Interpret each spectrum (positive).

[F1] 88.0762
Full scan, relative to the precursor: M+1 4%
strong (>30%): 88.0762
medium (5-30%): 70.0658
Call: Likely formula C4H9NO ([M+H]+, ion C4H10NO+). (p = 0.74). Observed at 6.0 min. Energy setting: 35.
Peaks: 70.0658: C4H8N+ (loss of H2O); 88.0762: precursor
Candidates for C4H9NO [M+H]+, with the chance of each: 2-(1-Aziridinyl)ethanol, OCCN1CC1 0.25; 3-aminobut-3-en-2-ol, C=C(N)C(C)O 0.08; 3-amino-2-methylprop-2-en-1-ol, CC(=CN)CO 0.07; other 0.60

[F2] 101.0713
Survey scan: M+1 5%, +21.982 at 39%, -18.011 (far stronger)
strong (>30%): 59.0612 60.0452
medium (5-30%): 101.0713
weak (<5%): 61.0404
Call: Composition C4H9N2O+; not identified further. A better scan would help confirm this. (p = 0.98). Observed at 6.0 min. Energy setting: 35.
Peaks: 59.0612: C2H7N2+ (loss of C2H2O); 60.0452: C2H6NO+ (loss of C2H3N); 101.0713: precursor

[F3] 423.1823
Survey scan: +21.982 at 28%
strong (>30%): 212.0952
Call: Best ion formula, uncertain: C14H35N2O8S2+. This ion alone may not settle the call. (p = 0.88). Observed at 6.0 min. Energy setting: 35.

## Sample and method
Sample metadata: blank injection
MassIVE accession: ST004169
